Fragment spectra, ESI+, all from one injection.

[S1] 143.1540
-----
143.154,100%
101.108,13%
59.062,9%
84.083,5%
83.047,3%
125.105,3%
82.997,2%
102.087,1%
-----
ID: C8H19N2+; most likely C8H18N2 as [M+H]+. No structure assigned. Eluted at 0.1 min.

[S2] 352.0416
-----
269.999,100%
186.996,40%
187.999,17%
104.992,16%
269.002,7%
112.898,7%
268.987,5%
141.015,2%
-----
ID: [M+H]+ of C14H13N3O4S2, probably Meloxicam, Cc1cnc(NC(=O)C2=C(O)c3ccccc3S(=O)(=O)N2C)s1. Class: Benzothiazines. Estimated probability 0.85. Eluted at 0.3 min.
Possible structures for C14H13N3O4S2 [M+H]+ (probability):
Meloxicam, Cc1cnc(NC(=O)C2=C(O)c3ccccc3S(=O)(=O)N2C)s1: 0.85
something else: 0.15

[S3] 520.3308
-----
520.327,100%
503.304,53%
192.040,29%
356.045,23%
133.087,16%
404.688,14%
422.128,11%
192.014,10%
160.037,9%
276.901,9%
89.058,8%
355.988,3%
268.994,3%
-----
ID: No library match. No confident formula. Precursor loses NH3 to 503.304. Fragments with one fitting formula: 133.087 C6H13O3+. Possible markers: 133.087 (polyethylene glycol unit). Eluted at 0.3 min.

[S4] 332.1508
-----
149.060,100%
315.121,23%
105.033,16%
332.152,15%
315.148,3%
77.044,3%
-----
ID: [M+NH4]+ of C18H18O5, probably Diethylene glycol dibenzoate, O=C(OCCOCCOC(=O)c1ccccc1)c1ccccc1. Class: Benzene and substituted derivatives. Estimated probability 0.87. Eluted at 0.6 min.
Possible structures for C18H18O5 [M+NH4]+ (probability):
Diethylene glycol dibenzoate, O=C(OCCOCCOC(=O)c1ccccc1)c1ccccc1: 0.87
something else: 0.13

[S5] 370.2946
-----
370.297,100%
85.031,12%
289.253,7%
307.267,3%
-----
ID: Best ion formula, uncertain: C21H40NO4+. Eluted at 0.8 min.

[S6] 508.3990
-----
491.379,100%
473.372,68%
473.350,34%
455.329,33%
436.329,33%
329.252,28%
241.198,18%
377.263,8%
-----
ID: Composition C30H54NO5+; not identified further. A better scan would help confirm this. Eluted at 0.8 min.

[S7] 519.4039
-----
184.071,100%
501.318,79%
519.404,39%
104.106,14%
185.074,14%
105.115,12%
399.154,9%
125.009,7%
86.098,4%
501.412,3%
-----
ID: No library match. No confident formula. Fragments with one fitting formula: 105.115 C3H13N4+, 104.106 C5H14NO+. Eluted at 1.1 min.

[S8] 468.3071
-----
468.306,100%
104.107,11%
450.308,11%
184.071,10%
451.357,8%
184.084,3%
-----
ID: Composition C22H47NO7P+; not identified further. Eluted at 1.1 min.

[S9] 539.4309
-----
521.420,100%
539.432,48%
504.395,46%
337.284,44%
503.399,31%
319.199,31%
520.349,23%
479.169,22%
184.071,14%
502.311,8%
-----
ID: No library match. Candidate ion formulas, none certain: C33H55N4O2+, score 0.15. Precursor loses H2O to 521.420, H2O + NH3 to 504.395. Eluted at 1.4 min.

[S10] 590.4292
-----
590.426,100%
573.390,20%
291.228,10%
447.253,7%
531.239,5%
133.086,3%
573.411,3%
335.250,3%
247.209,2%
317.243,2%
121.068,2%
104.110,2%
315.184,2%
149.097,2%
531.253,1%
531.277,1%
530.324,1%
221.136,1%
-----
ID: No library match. No confident formula. Fragments with one fitting formula: 149.097 C10H13O+, 133.086 C6H13O3+. Possible markers: 133.086 (polyethylene glycol unit). Eluted at 1.4 min.

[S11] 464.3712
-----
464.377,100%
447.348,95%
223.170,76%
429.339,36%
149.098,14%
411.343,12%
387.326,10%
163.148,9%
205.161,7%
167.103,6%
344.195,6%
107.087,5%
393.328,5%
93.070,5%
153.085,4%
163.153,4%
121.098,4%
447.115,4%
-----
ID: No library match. Candidate ion formulas, none certain: C28H50NO4+, score 0.90. Precursor loses NH3 to 447.348. Fragments with one fitting formula: 163.148 C12H19+. Eluted at 1.7 min.

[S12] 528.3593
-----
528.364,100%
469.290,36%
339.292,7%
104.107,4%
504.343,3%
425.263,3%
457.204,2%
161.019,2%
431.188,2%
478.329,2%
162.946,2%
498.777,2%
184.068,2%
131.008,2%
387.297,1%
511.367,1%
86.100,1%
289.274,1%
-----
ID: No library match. No confident formula. Precursor loses C3H9N to 469.290. Fragments with one fitting formula: 104.107 C5H14NO+. Eluted at 1.7 min.

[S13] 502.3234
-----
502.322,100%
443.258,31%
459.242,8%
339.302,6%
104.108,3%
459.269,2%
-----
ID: Best ion formula, uncertain: C23H44N5O7+. This spectrum alone may not be enough to confirm it. Eluted at 1.8 min.

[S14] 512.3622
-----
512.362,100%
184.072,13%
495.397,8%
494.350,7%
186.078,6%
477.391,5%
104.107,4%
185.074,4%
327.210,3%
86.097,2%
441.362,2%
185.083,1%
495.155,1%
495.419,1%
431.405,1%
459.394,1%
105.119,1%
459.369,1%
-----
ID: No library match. No confident formula. Fragments with one fitting formula: 104.107 C5H14NO+, 86.097 C5H12N+. Possible markers: 104.107 (choline). Eluted at 1.8 min.

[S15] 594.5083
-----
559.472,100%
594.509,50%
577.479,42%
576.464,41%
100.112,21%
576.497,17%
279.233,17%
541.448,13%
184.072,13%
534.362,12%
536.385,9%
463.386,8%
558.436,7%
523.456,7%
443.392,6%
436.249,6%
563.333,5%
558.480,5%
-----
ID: Best ion formula, uncertain: C36H68NO5+. Estimated probability 0.60. Eluted at 2.3 min.

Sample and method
Study design: Study of how chronic exercise training and an acute exercise session affect metabolic risk factors and adipose tissue in overweight adults. Adipose tissue was sampled before and one hour after a 1 h exercise session. Pooled plasma, lipid standards and experiment pools serve as controls.
Run type: pooled QC
Method: QTOF positive mode
Project: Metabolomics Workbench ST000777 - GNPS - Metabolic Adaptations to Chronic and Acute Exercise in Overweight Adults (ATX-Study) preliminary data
